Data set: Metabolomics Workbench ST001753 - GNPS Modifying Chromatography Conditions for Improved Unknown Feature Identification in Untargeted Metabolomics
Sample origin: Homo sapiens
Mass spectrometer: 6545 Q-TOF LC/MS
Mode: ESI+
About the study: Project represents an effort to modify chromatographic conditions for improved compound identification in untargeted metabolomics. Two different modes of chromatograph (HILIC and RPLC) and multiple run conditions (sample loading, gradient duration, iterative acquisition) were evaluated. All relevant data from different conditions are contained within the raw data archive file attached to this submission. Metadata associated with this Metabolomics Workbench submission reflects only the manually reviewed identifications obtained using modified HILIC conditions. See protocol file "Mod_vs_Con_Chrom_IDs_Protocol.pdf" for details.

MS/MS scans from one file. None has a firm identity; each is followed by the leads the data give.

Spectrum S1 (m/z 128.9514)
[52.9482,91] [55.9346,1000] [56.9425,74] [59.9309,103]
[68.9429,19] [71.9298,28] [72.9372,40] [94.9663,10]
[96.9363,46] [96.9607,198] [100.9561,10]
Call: Likely inorganic or metal-containing ion. (p = 0.80)

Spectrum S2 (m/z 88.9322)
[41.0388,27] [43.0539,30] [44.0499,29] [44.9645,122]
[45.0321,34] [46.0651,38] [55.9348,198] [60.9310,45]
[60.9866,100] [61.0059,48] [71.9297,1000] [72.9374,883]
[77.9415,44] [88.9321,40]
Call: Likely inorganic or metal-containing ion. (p = 0.80)

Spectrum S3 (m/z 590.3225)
[86.0964,252] [C5H12N+] [87.1017,20] [104.1061,22] [105.1077,20]
[106.1090,21] [146.9810,322] [C2H5NaO4P+] [385.2705,57] [407.2548,162]
[408.2543,17] [449.1911,20] [531.2470,1000] [C27H41NaO7P+ (C3H9N lost)] [532.2542,122] [C27H42NaO7P+•]
[560.0298,19] [590.3209,901] [precursor]
Call: A weak lead: LPC 22:6, C30H50NO7P, [M+Na]+. (p = 0.60)

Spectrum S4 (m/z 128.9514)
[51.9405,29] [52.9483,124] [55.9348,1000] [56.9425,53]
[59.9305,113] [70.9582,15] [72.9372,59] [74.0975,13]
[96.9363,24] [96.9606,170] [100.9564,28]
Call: Likely inorganic or metal-containing ion. (p = 0.80)

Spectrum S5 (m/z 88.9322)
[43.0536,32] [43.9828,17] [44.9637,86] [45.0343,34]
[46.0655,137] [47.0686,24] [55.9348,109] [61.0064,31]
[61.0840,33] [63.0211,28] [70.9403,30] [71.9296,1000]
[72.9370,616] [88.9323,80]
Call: Likely inorganic or metal-containing ion. (p = 0.80)

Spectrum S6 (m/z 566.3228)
[60.0817,15] [86.0965,98] [C5H12N+] [104.1070,1000] [C5H14NO+] [146.9814,65] [C2H5NaO4P+]
[184.0727,15] [206.0179,65] [C4H10NNaO5P+] [361.2684,12] [383.2540,27]
[481.2311,30] [507.2473,812] [C25H41NaO7P+ (C3H9N lost)] [508.2488,46] [566.3209,586] [precursor]
Call: Likely the lipid LPC 20:4 (C28H50NO7P, [M+Na]+). (p = 0.89)

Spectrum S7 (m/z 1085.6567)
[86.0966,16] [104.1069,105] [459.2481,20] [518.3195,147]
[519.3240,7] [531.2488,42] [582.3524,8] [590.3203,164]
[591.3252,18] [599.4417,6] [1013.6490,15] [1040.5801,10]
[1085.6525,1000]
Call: By mass alone: 104.1069 C5H14NO+, 86.0966 C5H12N+. Often a marker: 104.1069 (choline); isomers are possible.

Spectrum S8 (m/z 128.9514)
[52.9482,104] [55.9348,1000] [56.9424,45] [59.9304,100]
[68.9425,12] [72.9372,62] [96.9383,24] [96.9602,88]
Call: Likely inorganic or metal-containing ion. (p = 0.80)

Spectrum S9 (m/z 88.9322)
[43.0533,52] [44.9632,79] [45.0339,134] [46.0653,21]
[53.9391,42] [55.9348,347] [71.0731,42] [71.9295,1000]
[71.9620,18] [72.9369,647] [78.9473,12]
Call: Likely inorganic or metal-containing ion. (p = 0.80)

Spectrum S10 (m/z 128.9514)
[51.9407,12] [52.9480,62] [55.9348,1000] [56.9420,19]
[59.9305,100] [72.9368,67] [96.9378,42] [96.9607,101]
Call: Likely inorganic or metal-containing ion. (p = 0.80)

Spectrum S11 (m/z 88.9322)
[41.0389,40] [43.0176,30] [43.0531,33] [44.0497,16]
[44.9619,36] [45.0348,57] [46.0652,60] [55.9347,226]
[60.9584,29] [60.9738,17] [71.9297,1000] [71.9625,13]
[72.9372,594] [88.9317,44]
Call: Likely inorganic or metal-containing ion. (p = 0.80)

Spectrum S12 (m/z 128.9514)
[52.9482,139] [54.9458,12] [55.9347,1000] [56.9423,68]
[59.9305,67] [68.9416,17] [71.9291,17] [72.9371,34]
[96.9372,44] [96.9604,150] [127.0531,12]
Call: Likely inorganic or metal-containing ion. (p = 0.80)

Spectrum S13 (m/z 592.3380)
[86.0966,219] [C5H12N+] [104.1067,633] [C5H14NO+] [146.9818,75] [C2H5NaO4P+] [206.0182,46] [C4H10NNaO5P+]
[354.0330,34] [409.2700,85] [439.1627,29] [490.2291,32]
[507.2429,96] [533.1963,36] [533.2626,1000] [C27H43NaO7P+ (C3H9N lost)] [534.2645,70]
[558.7902,82] [592.3360,930] [precursor]
Call: A weak lead: LPC 22:5, C30H52NO7P, [M+Na]+. (p = 0.55)

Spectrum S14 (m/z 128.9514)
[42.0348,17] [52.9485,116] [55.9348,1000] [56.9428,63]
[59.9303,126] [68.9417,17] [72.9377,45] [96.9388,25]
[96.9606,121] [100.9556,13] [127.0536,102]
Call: Likely inorganic or metal-containing ion. (p = 0.80)

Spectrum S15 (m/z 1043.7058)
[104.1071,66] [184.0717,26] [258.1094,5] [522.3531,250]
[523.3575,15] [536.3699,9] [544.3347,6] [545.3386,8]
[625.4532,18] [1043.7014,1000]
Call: Composition C52H105N2O14P2+; not identified further.

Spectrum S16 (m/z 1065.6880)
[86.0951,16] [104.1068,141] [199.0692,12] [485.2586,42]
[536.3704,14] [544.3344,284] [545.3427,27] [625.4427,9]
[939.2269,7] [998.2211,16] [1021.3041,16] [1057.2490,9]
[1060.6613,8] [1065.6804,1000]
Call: Composition C52H104N2NaO14P2+; not identified further.

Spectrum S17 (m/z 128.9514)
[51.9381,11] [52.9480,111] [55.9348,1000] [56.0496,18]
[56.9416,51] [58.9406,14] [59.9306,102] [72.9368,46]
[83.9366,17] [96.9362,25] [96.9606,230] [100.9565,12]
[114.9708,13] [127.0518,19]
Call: Likely inorganic or metal-containing ion. (p = 0.80)

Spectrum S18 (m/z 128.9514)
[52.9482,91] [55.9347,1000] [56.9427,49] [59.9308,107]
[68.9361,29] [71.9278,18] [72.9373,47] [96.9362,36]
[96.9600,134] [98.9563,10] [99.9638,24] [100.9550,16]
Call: Likely inorganic or metal-containing ion. (p = 0.80)

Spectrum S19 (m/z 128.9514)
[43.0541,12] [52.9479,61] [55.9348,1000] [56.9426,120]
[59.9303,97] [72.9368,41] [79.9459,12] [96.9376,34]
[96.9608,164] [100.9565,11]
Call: Likely inorganic or metal-containing ion. (p = 0.80)

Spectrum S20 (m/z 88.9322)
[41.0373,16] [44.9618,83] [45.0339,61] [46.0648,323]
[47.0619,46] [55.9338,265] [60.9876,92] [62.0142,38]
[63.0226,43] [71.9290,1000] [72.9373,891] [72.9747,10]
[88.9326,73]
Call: Likely inorganic or metal-containing ion. (p = 0.80)

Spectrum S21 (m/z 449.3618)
[67.0539,188] [C5H7+] [69.0694,103] [C5H9+] [81.0697,116] [C6H9+] [83.0853,109] [C6H11+]
[121.0996,100] [287.2347,103] [346.3069,129] [371.3318,99]
[389.3388,964] [C26H45O2+ (C2H4O2 lost)] [403.3561,328] [C27H47O2+ (CH2O2 lost)] [413.3378,735] [431.3501,1000] [C28H47O3+ (H2O lost)]
[432.3540,163] [449.3609,516] [precursor]
Call: Tentative composition C28H49O4+. (p = 0.85)

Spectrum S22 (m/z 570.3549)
[55.0537,13] [71.0854,12] [86.0955,103] [C5H12N+] [104.1069,1000] [C5H14NO+]
[105.1098,30] [123.9839,15] [146.9815,48] [C2H5NaO4P+] [171.0994,12]
[184.0726,79] [201.1125,14] [455.3798,12] [511.2769,660] [C25H45NaO7P+ (C3H9N lost)]
[512.2838,53] [570.3509,832] [precursor]
Call: A weak lead: LPC 20:2, C28H54NO7P, [M+Na]+. (p = 0.54)

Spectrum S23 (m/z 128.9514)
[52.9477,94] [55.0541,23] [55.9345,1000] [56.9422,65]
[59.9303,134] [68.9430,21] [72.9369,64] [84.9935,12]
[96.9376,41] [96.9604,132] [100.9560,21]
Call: Likely inorganic or metal-containing ion. (p = 0.80)

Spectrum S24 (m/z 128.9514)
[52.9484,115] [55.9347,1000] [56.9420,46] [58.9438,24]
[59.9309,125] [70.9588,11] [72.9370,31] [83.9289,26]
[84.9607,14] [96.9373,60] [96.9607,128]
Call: Likely inorganic or metal-containing ion. (p = 0.80)

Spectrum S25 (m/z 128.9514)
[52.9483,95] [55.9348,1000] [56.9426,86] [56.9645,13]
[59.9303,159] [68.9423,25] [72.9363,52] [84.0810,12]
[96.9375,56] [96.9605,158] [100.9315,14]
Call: Likely inorganic or metal-containing ion. (p = 0.80)

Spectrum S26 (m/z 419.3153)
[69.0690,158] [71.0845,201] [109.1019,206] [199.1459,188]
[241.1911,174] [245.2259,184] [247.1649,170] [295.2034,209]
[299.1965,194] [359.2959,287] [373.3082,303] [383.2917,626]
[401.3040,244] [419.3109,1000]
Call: Precursor loses H2O to 401.3040, CH2O2 to 373.3082.

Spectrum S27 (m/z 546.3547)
[86.0963,97] [C5H12N+] [90.9762,21] [104.0361,13] [104.1071,1000] [C5H14NO+]
[105.1109,23] [146.9812,70] [C2H5NaO4P+] [184.0734,59] [185.0729,21]
[341.3025,28] [360.2495,17] [465.1053,14] [487.2782,622] [C23H45NaO7P+ (C3H9N lost)]
[488.2820,66] [546.3517,617] [precursor]
Call: Likely formula C26H54NO7P ([M+Na]+, ion C26H54NNaO7P+). Likely class: Glycerophospholipids. (p = 0.97)

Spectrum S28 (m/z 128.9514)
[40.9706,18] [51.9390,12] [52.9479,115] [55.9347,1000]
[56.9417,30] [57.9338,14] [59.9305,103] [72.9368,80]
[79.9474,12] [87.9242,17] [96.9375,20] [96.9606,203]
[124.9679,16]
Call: Likely inorganic or metal-containing ion. (p = 0.80)

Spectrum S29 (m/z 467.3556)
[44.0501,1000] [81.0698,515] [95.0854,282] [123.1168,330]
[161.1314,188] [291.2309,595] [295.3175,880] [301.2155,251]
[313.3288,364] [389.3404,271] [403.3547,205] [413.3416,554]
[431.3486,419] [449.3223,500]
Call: By mass alone: 161.1314 C12H17+, 123.1168 C9H15+, 95.0854 C7H11+, 81.0698 C6H9+, 44.0501 C2H6N+.
